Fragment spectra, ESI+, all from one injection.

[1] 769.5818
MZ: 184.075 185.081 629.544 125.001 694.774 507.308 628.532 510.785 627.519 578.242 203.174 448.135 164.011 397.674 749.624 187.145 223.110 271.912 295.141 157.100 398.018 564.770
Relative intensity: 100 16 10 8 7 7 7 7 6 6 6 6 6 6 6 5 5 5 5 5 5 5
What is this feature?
Likely the lipid SM 38:4;O3 (C43H81N2O7P, [M+H]+). RT 367 s.
Peak assignments: 628.532: C40H70NO4+; 203.174: C10H23N2O2+; 187.145: C9H19N2O2+; 164.011: C4H7NO4P+; 157.100: C12H13+; 125.001: C2H6O4P+

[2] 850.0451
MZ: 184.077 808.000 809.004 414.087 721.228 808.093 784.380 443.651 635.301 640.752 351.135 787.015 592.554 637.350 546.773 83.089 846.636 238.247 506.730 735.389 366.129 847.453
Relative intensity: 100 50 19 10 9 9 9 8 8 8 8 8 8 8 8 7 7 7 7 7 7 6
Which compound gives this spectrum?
Precursor loses C3H6 to 808.000. RT 411 s.

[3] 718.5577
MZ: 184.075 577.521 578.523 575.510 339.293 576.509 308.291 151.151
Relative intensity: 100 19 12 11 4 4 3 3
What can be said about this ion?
Ranked ion formulas (unconfirmed): C43H76NO7+ (73% of fragment height). RT 399 s.

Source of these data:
Organism: Homo sapiens
Acquired on: maXis
This injection: a blank or control run
Extract: ethyl acetate and methanol
Clinical group: cystic fibrosis
Method: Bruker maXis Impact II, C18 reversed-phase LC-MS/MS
Material: sputum
Project: Longitudinal CF Sputum Samples
Keywords: Cystic Fibrosis
